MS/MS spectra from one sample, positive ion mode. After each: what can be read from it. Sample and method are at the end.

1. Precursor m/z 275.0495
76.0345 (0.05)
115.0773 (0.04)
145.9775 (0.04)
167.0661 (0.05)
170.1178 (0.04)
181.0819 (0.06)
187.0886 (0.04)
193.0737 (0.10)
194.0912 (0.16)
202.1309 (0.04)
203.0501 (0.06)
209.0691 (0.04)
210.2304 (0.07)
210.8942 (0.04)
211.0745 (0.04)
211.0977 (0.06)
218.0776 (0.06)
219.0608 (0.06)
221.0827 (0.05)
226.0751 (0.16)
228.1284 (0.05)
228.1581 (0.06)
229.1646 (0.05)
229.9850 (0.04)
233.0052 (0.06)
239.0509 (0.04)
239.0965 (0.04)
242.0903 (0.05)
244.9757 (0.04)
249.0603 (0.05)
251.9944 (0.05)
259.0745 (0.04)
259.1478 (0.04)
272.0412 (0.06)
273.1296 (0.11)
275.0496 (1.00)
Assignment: No formula scored well. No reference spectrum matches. RT = 67 s

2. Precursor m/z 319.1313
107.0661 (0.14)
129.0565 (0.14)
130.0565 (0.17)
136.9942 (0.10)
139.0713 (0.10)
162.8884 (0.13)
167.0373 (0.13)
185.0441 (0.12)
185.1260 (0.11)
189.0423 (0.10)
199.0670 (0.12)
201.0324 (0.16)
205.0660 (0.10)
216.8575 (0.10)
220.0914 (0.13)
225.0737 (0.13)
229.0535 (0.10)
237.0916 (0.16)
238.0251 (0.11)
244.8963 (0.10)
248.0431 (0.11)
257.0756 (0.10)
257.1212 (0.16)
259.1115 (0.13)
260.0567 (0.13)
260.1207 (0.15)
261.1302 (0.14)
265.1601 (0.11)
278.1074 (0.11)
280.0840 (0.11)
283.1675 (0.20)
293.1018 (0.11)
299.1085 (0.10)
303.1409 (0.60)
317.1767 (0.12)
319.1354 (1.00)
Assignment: Neutral losses: C3H9N to 260.0567. No formula scored well. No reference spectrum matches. RT = 85 s

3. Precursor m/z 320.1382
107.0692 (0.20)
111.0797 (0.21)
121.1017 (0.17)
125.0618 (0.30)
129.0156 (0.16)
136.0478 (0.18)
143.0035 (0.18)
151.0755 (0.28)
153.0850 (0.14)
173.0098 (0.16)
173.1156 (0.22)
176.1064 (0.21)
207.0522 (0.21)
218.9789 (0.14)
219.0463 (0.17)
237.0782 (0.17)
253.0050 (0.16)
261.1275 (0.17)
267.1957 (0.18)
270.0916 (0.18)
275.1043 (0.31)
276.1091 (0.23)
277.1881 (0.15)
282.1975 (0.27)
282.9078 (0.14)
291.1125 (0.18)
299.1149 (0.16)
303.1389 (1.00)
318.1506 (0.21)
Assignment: Small ions: 151.0755 C9H11O2+, 107.0692 C4H11O3+. No formula scored well. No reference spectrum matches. RT = 91 s
